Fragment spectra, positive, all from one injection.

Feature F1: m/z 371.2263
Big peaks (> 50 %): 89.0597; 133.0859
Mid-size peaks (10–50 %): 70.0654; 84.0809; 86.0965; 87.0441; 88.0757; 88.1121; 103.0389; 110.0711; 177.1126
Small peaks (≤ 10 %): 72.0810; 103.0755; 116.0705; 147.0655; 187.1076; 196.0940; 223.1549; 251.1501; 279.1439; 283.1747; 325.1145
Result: Fragments with one fitting formula: 116.0705 C5H10NO2+, 110.0711 C5H8N3+, 103.0755 C5H11O2+, 103.0389 C4H7O3+, 89.0597 C4H9O2+, 88.1121 C5H14N+, 88.0757 C4H10NO+, 87.0441 C4H7O2+, 86.0965 C5H12N+, 84.0809 C5H10N+, 72.0810 C4H10N+, 70.0654 C4H8N+. Commonly read as 110.0711 (histidine immonium), 89.0597 (polyethylene glycol unit), though other structures fit. Observed at 63 s.

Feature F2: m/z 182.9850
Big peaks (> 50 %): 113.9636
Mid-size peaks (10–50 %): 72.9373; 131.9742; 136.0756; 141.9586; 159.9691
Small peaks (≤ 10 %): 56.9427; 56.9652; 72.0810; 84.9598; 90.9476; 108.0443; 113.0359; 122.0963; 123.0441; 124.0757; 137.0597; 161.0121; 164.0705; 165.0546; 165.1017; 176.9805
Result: Likely inorganic or metal-containing ion. Estimated probability 0.80. Observed at 63 s.

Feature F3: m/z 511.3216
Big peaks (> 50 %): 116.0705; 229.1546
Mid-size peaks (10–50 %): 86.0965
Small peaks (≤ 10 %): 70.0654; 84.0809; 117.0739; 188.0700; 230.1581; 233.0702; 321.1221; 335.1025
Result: Fragments with one fitting formula: 116.0705 C5H10NO2+, 86.0965 C5H12N+, 70.0654 C4H8N+. Commonly read as 86.0965 (leucine or isoleucine immonium), though other structures fit. Ranked ion formulas (unconfirmed): C23H47N2O10+ (score 0.48, explains 83%). Observed at 63 s.

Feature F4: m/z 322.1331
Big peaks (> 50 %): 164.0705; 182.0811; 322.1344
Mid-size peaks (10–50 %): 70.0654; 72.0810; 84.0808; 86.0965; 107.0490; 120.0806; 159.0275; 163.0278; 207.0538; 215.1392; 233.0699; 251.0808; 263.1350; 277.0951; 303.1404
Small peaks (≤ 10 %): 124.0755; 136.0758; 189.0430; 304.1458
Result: Fragments with one fitting formula: 136.0758 C8H10NO+, 124.0755 C7H10NO+, 120.0806 C8H10N+, 107.0490 C7H7O+, 86.0965 C5H12N+, 84.0808 C5H10N+, 72.0810 C4H10N+, 70.0654 C4H8N+. Commonly read as 120.0806 (phenylalanine immonium), 86.0965 (leucine or isoleucine immonium), 84.0808 (lysine or pipecolate immonium), though other structures fit. Observed at 64 s.

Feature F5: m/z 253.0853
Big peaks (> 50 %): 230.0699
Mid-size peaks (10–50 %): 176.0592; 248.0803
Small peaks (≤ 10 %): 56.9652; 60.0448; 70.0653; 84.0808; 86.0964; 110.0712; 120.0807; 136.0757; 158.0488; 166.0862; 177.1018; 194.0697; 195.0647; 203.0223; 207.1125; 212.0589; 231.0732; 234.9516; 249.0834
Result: Reads as calcium adduct ion (CaC10H17N2O3+). Estimated probability 0.50. Observed at 64 s.

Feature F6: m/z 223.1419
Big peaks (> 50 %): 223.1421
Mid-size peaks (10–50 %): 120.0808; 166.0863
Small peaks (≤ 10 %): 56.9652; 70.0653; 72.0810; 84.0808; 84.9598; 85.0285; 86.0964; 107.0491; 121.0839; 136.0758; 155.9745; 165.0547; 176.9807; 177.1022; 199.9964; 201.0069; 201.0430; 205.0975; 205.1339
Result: C10H20N2NaO2+; most likely C10H20N2O2 as [M+Na]+. No structure assigned. Class: Carboxylic acids and derivatives. This ion alone may not settle the call. Estimated probability 0.82. Observed at 68 s.
Peaks:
223.1421 C10H20N2NaO2+ precursor
136.0758 C8H10NO+ loss of C2H10NNaO
120.0808 C8H10N+ loss of C2H10NNaO2
107.0491 C7H7O+ loss of C3H13N2NaO
86.0964 C5H12N+ loss of C5H8NNaO2
84.0808 C5H10N+ loss of C5H10NNaO2
72.0810 C4H10N+ loss of C6H10NNaO2

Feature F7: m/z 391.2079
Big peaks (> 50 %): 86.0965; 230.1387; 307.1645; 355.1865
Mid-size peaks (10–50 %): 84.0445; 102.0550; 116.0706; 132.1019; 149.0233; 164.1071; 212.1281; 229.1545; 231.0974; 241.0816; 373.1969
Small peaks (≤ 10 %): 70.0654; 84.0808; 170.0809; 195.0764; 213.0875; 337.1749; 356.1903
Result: C17H31N2O8+; most likely C17H30N2O8 as [M+H]+. No structure assigned. This scan alone may not settle the call. Estimated probability 0.87. Observed at 68 s.
Peaks:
373.1969 C17H29N2O7+ loss of H2O
355.1865 C17H27N2O6+ loss of 2 H2O
337.1749 C17H25N2O5+ loss of 3 H2O
307.1645 C16H23N2O4+ loss of CH8O4
231.0974 C9H15N2O5+ loss of C8H16O3
230.1387 C11H20NO4+ loss of C6H11NO4
229.1545 C11H21N2O3+ loss of C6H10O5
213.0875 C9H13N2O4+ loss of C8H18O4
212.1281 C11H18NO3+ loss of C6H13NO5
195.0764 C9H11N2O3+ loss of C8H20O5
170.0809 C8H12NO3+
164.1071 C10H14NO+
149.0233 C8H5O3+
132.1019 C6H14NO2+
116.0706 C5H10NO2+
102.0550 C4H8NO2+
86.0965 C5H12N+
84.0808 C5H10N+
84.0445 C4H6NO+
70.0654 C4H8N+
Candidates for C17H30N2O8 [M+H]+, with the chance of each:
CC(C)CC(NCC(=O)C(O)C(O)C(O)CO)C(=O)N1CCCC1C(=O)O (in silico) 0.12
something else 0.88

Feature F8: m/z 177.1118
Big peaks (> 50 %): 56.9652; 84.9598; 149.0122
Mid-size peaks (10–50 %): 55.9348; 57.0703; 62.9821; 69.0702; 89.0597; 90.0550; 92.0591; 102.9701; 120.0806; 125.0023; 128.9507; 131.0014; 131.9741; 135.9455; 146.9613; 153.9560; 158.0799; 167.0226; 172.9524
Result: Fragments with one fitting formula: 120.0806 C8H10N+, 89.0597 C4H9O2+, 69.0702 C5H9+, 57.0703 C4H9+. Commonly read as 89.0597 (polyethylene glycol unit), though other structures fit. Observed at 70 s.

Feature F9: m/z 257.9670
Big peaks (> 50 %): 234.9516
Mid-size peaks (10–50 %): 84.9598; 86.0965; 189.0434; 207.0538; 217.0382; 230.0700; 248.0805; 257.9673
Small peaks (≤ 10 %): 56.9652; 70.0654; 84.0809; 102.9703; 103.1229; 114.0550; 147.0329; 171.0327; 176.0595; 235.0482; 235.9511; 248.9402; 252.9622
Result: Likely inorganic or metal-containing ion. Estimated probability 0.80. Observed at 71 s.

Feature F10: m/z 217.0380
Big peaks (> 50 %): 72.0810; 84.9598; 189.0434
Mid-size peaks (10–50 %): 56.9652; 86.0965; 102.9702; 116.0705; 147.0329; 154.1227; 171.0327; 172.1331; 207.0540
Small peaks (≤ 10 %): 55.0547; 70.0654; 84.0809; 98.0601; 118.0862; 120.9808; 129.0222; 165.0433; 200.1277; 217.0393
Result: Reads as calcium adduct ion (CaC7H13O5+). Estimated probability 0.51. Observed at 71 s.

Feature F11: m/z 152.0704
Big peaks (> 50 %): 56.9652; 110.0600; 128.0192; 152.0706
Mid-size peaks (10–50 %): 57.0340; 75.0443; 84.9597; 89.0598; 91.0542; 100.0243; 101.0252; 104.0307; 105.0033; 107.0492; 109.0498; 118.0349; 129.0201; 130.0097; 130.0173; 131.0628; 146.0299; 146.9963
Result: C8H10NO2+; most likely C8H9NO2 as [M+H]+. No structure assigned. Observed at 72 s.

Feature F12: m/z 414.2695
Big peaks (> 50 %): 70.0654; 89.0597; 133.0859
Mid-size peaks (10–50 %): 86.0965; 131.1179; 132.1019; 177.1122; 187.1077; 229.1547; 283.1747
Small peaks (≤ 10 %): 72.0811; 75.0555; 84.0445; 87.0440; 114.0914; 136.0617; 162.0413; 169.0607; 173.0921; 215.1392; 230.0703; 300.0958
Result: Fragments with one fitting formula: 173.0921 C7H13N2O3+, 132.1019 C6H14NO2+, 131.1179 C6H15N2O+, 114.0914 C6H12NO+, 89.0597 C4H9O2+, 87.0440 C4H7O2+, 86.0965 C5H12N+, 70.0654 C4H8N+. Commonly read as 89.0597 (polyethylene glycol unit), 86.0965 (leucine or isoleucine immonium), 70.0654 (proline immonium), though other structures fit. Ranked ion formulas (unconfirmed): C18H40NO9+ (score 0.41, explains 63%). Observed at 72 s.

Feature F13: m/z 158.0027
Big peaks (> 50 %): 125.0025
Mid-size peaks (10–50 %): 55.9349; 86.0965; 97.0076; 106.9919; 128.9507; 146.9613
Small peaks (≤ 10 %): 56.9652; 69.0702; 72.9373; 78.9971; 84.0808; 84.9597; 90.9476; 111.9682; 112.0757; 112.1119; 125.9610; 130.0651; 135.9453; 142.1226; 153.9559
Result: No confident match or formula. Observed at 74 s.

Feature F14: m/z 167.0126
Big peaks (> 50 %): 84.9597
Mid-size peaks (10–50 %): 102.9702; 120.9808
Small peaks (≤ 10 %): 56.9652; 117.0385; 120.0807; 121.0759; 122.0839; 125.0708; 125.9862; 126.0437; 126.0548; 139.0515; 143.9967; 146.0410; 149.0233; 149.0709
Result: Likely inorganic or metal-containing ion. Estimated probability 0.80. Observed at 74 s.

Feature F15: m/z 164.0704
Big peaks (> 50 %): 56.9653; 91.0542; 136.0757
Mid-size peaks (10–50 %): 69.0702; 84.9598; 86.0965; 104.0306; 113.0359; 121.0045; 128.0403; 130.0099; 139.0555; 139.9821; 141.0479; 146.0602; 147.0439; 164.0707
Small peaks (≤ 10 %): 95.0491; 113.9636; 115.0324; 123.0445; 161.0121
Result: Composition C9H10NO2+; not identified further. Observed at 75 s.

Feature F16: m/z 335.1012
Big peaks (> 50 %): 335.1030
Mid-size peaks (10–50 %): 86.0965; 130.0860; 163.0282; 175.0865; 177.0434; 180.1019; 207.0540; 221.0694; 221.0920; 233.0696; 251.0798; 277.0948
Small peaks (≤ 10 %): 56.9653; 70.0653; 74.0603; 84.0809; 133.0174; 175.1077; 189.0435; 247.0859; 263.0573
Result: Reads as calcium adduct ion (CaC10H21N3O7+). Estimated probability 0.58. Observed at 75 s.

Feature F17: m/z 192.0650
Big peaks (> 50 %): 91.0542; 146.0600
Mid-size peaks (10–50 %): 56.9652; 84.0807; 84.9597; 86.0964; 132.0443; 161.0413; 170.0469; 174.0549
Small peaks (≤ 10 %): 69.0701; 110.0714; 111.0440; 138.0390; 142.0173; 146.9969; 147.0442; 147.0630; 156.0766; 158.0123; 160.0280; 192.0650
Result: C10H10NO3+; most likely C10H9NO3 as [M+H]+. No structure assigned. Estimated probability 0.80. Observed at 77 s.
Peaks:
192.0650 C10H10NO3+ precursor
174.0549 C10H8NO2+ loss of H2O
147.0442 C9H7O2+ loss of CH3NO
146.0600 C9H8NO+ loss of CH2O2
132.0443 C8H6NO+ loss of C2H4O2
111.0440 C6H7O2+ loss of C4H3NO
91.0542 C7H7+ loss of C3H3NO3

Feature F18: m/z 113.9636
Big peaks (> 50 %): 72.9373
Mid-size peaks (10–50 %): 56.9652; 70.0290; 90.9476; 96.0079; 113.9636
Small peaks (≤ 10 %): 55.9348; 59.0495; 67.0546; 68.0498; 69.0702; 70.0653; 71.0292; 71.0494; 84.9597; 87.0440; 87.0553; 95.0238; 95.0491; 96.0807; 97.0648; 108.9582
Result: Reads as iron adduct ion (FeC2H4NO+). Estimated probability 0.97. Observed at 79 s.

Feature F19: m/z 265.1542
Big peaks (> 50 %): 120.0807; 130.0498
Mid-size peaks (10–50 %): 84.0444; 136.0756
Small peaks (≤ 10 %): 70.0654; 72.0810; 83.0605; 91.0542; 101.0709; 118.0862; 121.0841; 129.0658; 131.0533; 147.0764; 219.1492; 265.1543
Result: [M+H]+ of C14H20N2O3; a weak lead is Phenylalanylvaline, CC(C)C(NC(=O)C(N)Cc1ccccc1)C(=O)O or something close to it. Estimated probability 0.62. Observed at 80 s.
Peaks:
265.1543 C14H21N2O3+ precursor
147.0764 C5H11N2O3+ loss of C9H10
136.0756 C8H10NO+ loss of C6H11NO2
130.0498 C5H8NO3+ loss of C9H13N
129.0658 C5H9N2O2+ loss of C9H12O
120.0807 C8H10N+ loss of C6H11NO3
91.0542 C7H7+ loss of C7H14N2O3
84.0444 C4H6NO+ loss of C10H15NO2
Candidates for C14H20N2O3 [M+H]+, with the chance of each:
Phenylalanylvaline, CC(C)C(NC(=O)C(N)Cc1ccccc1)C(=O)O 0.62
something else 0.38

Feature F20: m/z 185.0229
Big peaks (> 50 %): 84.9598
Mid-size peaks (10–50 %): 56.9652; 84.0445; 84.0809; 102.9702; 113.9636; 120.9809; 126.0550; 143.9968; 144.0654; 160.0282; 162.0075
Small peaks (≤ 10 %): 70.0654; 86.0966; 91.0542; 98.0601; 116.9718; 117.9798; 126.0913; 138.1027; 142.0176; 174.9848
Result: Reads as calcium adduct ion (CaC5H9N2O3+). This scan alone may not settle the call. Estimated probability 0.91. Observed at 80 s.

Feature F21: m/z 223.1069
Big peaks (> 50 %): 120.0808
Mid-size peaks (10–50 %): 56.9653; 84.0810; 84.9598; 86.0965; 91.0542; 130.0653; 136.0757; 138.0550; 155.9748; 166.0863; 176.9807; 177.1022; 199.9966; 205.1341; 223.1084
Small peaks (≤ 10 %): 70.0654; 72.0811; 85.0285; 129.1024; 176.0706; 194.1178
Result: [M+H]+ of C11H14N2O3; a weak lead is Glycyl-phenylalanine, NCC(=O)NC(Cc1ccccc1)C(=O)O or something close to it. Class: Carboxylic acids and derivatives. Estimated probability 0.54. Observed at 80 s.
Peaks:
223.1084 C11H15N2O3+ precursor
177.1022 C10H13N2O+ loss of CH2O2
176.0706 C10H10NO2+ loss of CH5NO
166.0863 C9H12NO2+ loss of C2H3NO
138.0550 C7H8NO2+ loss of C4H7NO
136.0757 C8H10NO+ loss of C3H5NO2
130.0653 C9H8N+ loss of C2H7NO3
120.0808 C8H10N+ loss of C3H5NO3
91.0542 C7H7+ loss of C4H8N2O3
86.0965 C5H12N+ loss of C6H3NO3
85.0285 C4H5O2+ loss of C7H10N2O
84.0810 C5H10N+ loss of C6H5NO3
72.0811 C4H10N+ loss of C7H5NO3
70.0654 C4H8N+ loss of C7H7NO3
Candidates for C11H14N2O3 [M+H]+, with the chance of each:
Glycyl-phenylalanine, NCC(=O)NC(Cc1ccccc1)C(=O)O 0.54
something else 0.46

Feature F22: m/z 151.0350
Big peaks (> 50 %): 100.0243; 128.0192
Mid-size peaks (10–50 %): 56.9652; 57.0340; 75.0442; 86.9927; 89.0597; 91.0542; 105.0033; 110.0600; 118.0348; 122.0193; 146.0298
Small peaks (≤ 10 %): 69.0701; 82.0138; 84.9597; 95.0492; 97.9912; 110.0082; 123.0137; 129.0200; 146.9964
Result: Reads as magnesium adduct ion (MgC5H7N2O2+). This scan alone may not settle the call. Estimated probability 0.77. Observed at 81 s.

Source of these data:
Organism: Homo sapiens
Mass spectrometer: Q Exactive
Study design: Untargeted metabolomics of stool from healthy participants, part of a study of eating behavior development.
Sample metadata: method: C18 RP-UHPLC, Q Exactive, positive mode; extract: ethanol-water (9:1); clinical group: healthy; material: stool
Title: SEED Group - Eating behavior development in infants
